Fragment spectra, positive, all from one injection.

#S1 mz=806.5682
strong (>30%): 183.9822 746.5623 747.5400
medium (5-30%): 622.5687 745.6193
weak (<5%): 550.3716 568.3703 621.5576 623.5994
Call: Ion formula probably C46H81NO8P+. Much of the strong signal is not assigned to this ion. RT = 54.9 min

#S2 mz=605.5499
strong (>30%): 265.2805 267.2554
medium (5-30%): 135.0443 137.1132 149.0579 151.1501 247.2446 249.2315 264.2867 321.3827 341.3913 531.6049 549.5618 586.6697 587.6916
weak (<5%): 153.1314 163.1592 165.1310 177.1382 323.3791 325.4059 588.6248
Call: Ion formula probably C39H73O4+. RT = 54.9 min

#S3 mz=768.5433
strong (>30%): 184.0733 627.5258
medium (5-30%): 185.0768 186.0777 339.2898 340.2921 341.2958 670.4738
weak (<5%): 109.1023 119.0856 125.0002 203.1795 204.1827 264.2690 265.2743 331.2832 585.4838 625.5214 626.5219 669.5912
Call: Ion formula probably C43H77NO8P+. The selected precursor is its M+2 isotope peak. RT = 54.9 min

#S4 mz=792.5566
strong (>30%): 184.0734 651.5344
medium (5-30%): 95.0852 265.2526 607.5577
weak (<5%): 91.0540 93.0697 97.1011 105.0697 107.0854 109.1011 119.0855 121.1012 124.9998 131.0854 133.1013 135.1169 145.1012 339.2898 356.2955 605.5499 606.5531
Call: Ion formula probably C45H79NO8P+. This scan alone may not settle the call. RT = 55.1 min.
Peaks:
- m/z 95.0852 C7H11+
- m/z 109.1011 C8H13+
- m/z 184.0734 C5H15NO4P+
- m/z 265.2526 C18H33O+
- m/z 651.5344 C43H71O4+

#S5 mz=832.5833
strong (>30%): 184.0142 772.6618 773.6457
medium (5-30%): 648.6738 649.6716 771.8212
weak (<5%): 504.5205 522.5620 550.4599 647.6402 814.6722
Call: Ion formula probably C48H83NO8P+. This scan alone may not settle the call. Much of the strong signal is not assigned to this ion. RT = 55.2 min

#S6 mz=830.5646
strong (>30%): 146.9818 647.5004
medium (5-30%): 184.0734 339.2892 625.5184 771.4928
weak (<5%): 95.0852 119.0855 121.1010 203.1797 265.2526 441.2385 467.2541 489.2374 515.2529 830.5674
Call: Ion C46H82NNaO8P+, likely [M+Na]+ of C46H82NO8P; structure open. Likely class: Glycerophospholipids. RT = 55.2 min.
Peaks:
- m/z 146.9818 C2H5NaO4P+
- m/z 339.2892 C21H39O3+
- m/z 771.4928 C43H73NaO8P+ (C3H9N lost)
- m/z 830.5674 C46H82NNaO8P+ (precursor)

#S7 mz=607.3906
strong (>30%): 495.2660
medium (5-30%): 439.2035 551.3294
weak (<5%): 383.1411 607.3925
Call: Ion C38H56O4P+, likely [M+H]+ of C38H55O4P; structure open. Likely class: Organic phosphoric acids and derivatives. RT = 55.8 min.
Peaks:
- m/z 439.2035 C26H32O4P+
- m/z 495.2660 C30H40O4P+
- m/z 551.3294 C34H48O4P+ (C4H8 lost)
- m/z 607.3925 C38H56O4P+ (precursor)
Structure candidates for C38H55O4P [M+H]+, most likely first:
- CC(C)(C)c1ccc(OP(=O)(Oc2ccc(C(C)(C)C)cc2C(C)(C)C)Oc2ccc(C(C)(C)C)cc2C(C)(C)C)cc1 (in silico), p=16%
- (2-tert-butylphenyl) bis(2,4-ditert-butylphenyl) phosphate, CC(C)(C)c1ccc(OP(=O)(Oc2ccccc2C(C)(C)C)Oc2ccc(C(C)(C)C)cc2C(C)(C)C)c(C(C)(C)C)c1, p=4%
- something else, p=80%

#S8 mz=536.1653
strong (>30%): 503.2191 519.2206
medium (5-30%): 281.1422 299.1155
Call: Likely siloxane background ion. This scan alone may not settle the call. RT = 55.9 min

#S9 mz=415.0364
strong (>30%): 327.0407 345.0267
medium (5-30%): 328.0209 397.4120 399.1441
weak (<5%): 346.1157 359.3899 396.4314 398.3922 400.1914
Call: Likely inorganic or metal-containing ion. This scan alone may not settle the call. RT = 55.9 min

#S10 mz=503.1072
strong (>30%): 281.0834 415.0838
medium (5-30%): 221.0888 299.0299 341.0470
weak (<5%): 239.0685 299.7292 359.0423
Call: Likely siloxane background ion. This scan alone may not settle the call. RT = 55.9 min

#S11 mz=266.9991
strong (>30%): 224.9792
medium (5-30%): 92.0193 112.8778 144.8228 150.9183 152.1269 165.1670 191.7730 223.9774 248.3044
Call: Likely inorganic or metal-containing ion. RT = 55.9 min

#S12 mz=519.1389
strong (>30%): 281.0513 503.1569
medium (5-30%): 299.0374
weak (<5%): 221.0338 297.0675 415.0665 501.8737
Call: Likely siloxane background ion. This scan alone may not settle the call. RT = 56.0 min

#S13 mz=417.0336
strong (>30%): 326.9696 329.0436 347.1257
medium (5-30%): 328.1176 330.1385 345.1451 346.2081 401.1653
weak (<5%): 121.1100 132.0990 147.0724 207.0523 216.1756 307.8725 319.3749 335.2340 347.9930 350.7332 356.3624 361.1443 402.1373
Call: Likely inorganic or metal-containing ion. This scan alone may not settle the call. RT = 56.0 min

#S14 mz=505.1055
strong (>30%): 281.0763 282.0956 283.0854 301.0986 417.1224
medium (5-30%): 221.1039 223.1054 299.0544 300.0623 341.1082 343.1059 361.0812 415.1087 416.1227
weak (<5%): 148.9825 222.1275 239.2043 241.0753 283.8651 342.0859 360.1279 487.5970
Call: Likely siloxane background ion. This scan alone may not settle the call. RT = 56.0 min

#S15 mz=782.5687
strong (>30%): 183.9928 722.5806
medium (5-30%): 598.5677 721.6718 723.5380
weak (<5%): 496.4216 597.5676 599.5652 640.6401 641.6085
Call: Ion formula probably C44H81NO8P+. Likely class: Glycerophospholipids. RT = 56.0 min.
Peaks:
- m/z 183.9928 C7H5O4P+•

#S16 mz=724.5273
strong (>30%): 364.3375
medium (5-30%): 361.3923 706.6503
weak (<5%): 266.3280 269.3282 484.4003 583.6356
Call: The ion is C41H75NO7P+. This scan alone may not settle the call. Much of the strong signal is not assigned to this ion. RT = 56.2 min

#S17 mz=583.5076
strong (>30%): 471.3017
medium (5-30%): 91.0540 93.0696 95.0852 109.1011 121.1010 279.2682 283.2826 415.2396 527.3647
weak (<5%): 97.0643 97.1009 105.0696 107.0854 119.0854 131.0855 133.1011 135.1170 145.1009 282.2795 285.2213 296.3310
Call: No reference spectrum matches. Formula: undetermined. By mass alone: 121.1010 C9H13+, 109.1011 C8H13+, 95.0852 C7H11+, 93.0696 C7H9+, 91.0540 C7H7+. RT = 56.3 min

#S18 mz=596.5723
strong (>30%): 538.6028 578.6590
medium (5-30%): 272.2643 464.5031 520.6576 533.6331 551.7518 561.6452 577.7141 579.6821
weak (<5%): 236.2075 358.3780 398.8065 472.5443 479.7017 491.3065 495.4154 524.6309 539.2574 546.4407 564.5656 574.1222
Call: Likely inorganic or metal-containing ion. RT = 56.4 min

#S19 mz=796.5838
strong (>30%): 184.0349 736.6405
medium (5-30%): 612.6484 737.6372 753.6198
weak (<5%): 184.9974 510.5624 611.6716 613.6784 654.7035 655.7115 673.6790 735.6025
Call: Ion formula probably C45H83NO8P+. RT = 56.5 min

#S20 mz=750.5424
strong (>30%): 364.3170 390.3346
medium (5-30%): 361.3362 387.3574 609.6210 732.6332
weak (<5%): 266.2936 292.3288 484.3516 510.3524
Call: The ion is C43H77NO7P+. This scan alone may not settle the call. RT = 56.6 min

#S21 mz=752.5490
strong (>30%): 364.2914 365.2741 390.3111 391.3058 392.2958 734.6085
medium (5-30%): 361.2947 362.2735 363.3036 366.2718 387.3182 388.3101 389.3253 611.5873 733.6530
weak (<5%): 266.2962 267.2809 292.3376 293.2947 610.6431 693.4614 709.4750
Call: Ion formula probably C43H77NO7P+. The selected precursor is its M+2 isotope peak. RT = 56.6 min

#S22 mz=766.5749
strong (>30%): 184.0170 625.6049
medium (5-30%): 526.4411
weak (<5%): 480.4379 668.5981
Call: Ion formula probably C44H81NO7P+. This scan alone may not settle the call. RT = 56.8 min

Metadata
Source: Homo sapiens
Acquired on: LTQ Orbitrap Velos
Method: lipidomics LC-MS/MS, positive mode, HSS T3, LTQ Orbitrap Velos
Treatment: icMERS-CoV infection
Material: primary lung fibroblasts
Time: 0 h
Title: Primary human fibroblasts lipidome response to an icMERS coronavirus
Accession: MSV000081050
